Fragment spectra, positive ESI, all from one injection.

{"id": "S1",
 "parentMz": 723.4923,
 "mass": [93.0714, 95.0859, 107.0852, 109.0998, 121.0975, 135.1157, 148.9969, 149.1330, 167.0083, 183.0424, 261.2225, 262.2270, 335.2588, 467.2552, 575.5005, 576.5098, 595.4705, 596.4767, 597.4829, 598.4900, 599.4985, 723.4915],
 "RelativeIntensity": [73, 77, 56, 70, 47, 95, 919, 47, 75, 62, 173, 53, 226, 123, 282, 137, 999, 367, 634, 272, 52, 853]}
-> Tentative composition C39H73NaO8P+. (p = 0.56). It comes off at 13.0 min.
Structure candidates for C39H73O8P [M+Na]+, most likely first: 1-palmitoyl-2-linoleoyl-glycero-3-phosphoethanol, CCCCCC=CCC=CCCCCCCCC(=O)OC(COC(=O)CCCCCCCCCCCCCCC)COP(=O)(O)OCC, p=0.27; CCCCCC=CCC=CCCCCCCCC(=O)OCC(COP(=O)(O)OCC)OC(=O)CCCCCCCCCCCCCCC, p=0.08; CCCCCC=CCC=CCCCCCCCC(=O)OC(COC(=O)C(C)CCCCCCCCCCCCC)COP(=O)(O)OCC, p=0.04; CCCCCC=CCC=CCCCCCCCCCC(=O)OC(COC(=O)CCCCCCCCCCCCC)COP(=O)(O)OCC, p=0.03; something else, p=0.58
Peak assignments: 723.4915 C39H73NaO8P+ precursor; 599.4985 C37H68NaO4+; 598.4900 C37H67NaO4+•; 467.2552 C23H41NaO6P+; 335.2588 C21H35O3+; 261.2225 C18H29O+; 167.0083 C2H9NaO5P+; 149.1330 C11H17+; 148.9969 C2H7NaO4P+; 107.0852 C8H11+; 95.0859 C7H11+

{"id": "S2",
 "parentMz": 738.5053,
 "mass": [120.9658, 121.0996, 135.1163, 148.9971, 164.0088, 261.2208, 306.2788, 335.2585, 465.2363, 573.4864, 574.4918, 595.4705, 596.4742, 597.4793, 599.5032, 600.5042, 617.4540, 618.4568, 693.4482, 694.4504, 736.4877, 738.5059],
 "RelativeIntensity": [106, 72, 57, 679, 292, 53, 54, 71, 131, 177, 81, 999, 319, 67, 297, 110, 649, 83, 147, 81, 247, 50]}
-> Tentative composition C41H73NO8P+. (p = 0.84). It comes off at 13.1 min.
Peak assignments: 738.5059 C41H73NO8P+ precursor; 693.4482 C39H66O8P+ (C2H7N lost); 617.4540 C34H66O7P+; 599.5032 C39H67O4+; 573.4864 C37H65O4+; 335.2585 C21H35O3+; 306.2788 C20H36NO+; 261.2208 C18H29O+; 135.1163 C10H15+

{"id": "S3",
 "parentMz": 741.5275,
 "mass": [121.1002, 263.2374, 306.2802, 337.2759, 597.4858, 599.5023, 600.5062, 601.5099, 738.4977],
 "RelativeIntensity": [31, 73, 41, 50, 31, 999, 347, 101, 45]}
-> Composition C41H75NO8P+; not identified further. What was isolated is the M+1 isotope of that ion. (p = 0.98). It comes off at 11.1 min.

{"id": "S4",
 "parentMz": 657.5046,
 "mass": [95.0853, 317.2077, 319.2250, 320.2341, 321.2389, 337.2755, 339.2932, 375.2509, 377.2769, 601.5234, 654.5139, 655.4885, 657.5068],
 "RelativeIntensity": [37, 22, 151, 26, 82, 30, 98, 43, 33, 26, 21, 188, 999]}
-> Composition C39H70NaO6+; not identified further. It comes off at 11.0 min.

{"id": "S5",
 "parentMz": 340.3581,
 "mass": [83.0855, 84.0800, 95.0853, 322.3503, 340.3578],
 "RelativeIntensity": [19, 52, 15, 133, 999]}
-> Composition C22H46NO+; not identified further. It comes off at 11.0 min.

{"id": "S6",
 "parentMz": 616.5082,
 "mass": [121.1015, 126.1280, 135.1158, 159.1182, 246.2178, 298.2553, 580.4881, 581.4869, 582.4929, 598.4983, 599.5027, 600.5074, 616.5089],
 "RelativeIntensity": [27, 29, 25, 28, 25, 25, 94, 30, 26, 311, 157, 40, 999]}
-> Neutral losses: H2O to 598.4983. Small ions: 126.1280 C8H16N+, 121.1015 C9H13+. It comes off at 12.9 min.

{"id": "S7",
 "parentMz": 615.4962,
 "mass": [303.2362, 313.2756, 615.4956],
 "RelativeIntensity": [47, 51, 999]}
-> Tentative composition C39H67O5+. A better scan would help confirm this. It comes off at 12.1 min.

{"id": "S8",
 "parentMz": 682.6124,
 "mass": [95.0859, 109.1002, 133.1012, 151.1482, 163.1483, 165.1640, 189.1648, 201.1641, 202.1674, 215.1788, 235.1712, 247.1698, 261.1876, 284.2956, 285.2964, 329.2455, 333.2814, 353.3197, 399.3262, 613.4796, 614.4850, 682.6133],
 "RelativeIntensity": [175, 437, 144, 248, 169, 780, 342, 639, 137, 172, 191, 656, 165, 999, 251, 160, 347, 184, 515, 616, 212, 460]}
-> Small ions: 165.1640 C12H21+, 163.1483 C12H19+, 151.1482 C11H19+, 133.1012 C10H13+, 95.0859 C7H11+. It comes off at 11.7 min.

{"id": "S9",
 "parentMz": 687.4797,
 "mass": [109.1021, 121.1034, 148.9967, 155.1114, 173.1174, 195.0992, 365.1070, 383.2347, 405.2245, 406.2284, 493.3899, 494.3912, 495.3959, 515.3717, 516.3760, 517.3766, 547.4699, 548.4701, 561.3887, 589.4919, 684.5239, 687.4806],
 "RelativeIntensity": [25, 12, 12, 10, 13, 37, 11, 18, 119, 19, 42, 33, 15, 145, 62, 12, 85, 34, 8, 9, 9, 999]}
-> Tentative composition C39H68NaO8+. It comes off at 10.5 min.
Peak assignments: 687.4806 C39H68NaO8+ precursor; 493.3899 C30H53O5+; 405.2245 C21H34NaO6+; 195.0992 C9H16NaO3+; 173.1174 C9H17O3+

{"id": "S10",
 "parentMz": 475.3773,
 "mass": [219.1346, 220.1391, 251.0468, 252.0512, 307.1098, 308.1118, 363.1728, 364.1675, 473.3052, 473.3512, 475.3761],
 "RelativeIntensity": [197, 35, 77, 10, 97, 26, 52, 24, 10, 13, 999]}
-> Ion C28H52NaO4+, likely [M+Na]+ of C28H52O4; structure open. It comes off at 10.5 min.

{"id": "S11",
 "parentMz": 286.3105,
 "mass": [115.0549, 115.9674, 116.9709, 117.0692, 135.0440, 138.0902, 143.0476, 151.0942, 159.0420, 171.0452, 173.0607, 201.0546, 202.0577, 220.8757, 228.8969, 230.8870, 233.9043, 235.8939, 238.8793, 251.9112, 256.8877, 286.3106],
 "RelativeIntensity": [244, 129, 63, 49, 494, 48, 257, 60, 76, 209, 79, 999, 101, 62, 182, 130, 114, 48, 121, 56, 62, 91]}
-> Tentative composition C18H40NO+. The call may need more than this one scan. Some main peaks are unassigned, so the spectrum may be mixed. It comes off at 10.4 min.

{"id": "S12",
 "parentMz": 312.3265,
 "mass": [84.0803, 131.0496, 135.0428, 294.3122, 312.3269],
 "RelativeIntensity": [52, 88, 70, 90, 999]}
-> Tentative composition C20H42NO+. Possibly formed in the source. It comes off at 10.3 min.

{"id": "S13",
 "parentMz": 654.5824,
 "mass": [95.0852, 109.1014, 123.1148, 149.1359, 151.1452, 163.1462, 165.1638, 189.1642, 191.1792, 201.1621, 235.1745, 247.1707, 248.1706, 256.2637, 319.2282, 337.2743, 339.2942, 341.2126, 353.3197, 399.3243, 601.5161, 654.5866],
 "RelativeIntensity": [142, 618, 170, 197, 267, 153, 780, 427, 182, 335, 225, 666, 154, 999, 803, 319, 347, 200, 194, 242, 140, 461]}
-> Small ions: 165.1638 C12H21+, 109.1014 C8H13+, 95.0852 C7H11+. It comes off at 11.0 min.

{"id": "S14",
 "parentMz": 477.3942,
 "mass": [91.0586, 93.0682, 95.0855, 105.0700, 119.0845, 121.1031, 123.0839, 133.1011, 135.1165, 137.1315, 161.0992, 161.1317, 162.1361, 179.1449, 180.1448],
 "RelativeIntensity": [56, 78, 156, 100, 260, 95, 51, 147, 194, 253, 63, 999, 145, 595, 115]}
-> Tentatively Panaxatriol, CC1(C)CCCC(C)(C2CCC3(C)C2C(O)CC2C4(C)CCC(O)C(C)(C)C4C(O)CC23C)O1 or a related isomer (C30H52O4, [M+H]+). (p = 0.56). It comes off at 10.2 min.
Structure candidates for C30H52O4 [M+H]+, most likely first: Panaxatriol, CC1(C)CCCC(C)(C2CCC3(C)C2C(O)CC2C4(C)CCC(O)C(C)(C)C4C(O)CC23C)O1, p=0.34; something else, p=0.66
Peak assignments: 161.1317 C12H17+; 137.1315 C10H17+; 135.1165 C10H15+; 133.1011 C10H13+; 119.0845 C9H11+; 105.0700 C8H9+; 95.0855 C7H11+

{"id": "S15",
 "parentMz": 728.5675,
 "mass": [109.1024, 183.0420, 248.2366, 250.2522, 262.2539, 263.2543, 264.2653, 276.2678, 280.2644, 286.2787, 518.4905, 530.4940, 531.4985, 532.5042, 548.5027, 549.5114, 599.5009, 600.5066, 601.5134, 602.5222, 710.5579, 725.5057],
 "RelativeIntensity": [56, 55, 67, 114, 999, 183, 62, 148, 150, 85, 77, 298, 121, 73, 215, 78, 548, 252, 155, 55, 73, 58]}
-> Probably HexCer 35:2;O3, C41H77NO9, as [M+H]+. (p = 0.84). It comes off at 10.2 min.
Peak assignments: 710.5579 C41H76NO8+ (H2O lost); 599.5009 C39H67O4+; 548.5027 C35H66NO3+; 530.4940 C35H64NO2+; 518.4905 C34H64NO2+; 280.2644 C18H34NO+; 276.2678 C19H34N+; 262.2539 C18H32N+; 250.2522 C17H32N+; 248.2366 C17H30N+

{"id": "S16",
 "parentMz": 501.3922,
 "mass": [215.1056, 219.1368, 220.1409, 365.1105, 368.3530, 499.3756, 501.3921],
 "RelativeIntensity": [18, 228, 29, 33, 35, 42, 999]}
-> Ion C30H54NaO4+, likely [M+Na]+ of C30H54O4; structure open. (p = 0.75). It comes off at 10.6 min.
Structure candidates for C30H54O4 [M+Na]+, most likely first: CCCCCCCCC=CCCCCCCCC(=O)OC(CCCCCC)CC1CCC(=O)O1 (in silico), p=0.09; CCCCCCCCC=CCCCCCCCC(=O)OC(CCCCC)CCC1CCC(=O)O1 (in silico), p=0.03; something else, p=0.88
Peak assignments: 501.3921 C30H54NaO4+ precursor; 219.1368 C14H19O2+

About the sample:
Source given for the study: food metagenome
Instrument: maXis
This injection: extract: ethanol-water (19:1); material: Peach_raw; method: C18 reverse phase UHPLC, ESI positive, Bruker maXis impact HD; setting: solid material, frozen; food category: food_source_plant
Project: GFOP - Food - Beverage - Data set 1
